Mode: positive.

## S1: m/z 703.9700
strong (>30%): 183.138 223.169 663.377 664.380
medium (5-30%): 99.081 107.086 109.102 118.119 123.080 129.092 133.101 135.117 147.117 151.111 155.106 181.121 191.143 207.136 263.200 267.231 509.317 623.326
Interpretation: Low-mass fragments fit 133.101 C10H13+, 129.092 C7H13O2+, 109.102 C8H13+, 107.086 C8H11+, 99.081 C6H11O+. RT 21.7 min.

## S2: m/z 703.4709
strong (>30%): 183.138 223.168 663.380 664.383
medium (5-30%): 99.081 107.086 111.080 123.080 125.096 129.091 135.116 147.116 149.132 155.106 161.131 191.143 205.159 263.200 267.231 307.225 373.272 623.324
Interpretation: Low-mass fragments fit 107.086 C8H11+, 99.081 C6H11O+. RT 21.6 min.

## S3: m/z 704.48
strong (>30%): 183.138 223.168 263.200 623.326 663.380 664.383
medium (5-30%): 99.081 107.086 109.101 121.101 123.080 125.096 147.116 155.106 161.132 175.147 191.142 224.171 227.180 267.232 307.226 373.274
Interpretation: Low-mass fragments fit 109.101 C8H13+, 107.086 C8H11+, 99.081 C6H11O+. RT 21.7 min.

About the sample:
Organism or sample type: Theonella swinhoei
MS platform: Q Exactive
Preparation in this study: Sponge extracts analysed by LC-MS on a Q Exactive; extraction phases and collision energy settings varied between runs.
Dataset: Theonella swinhoei (white chemotype)
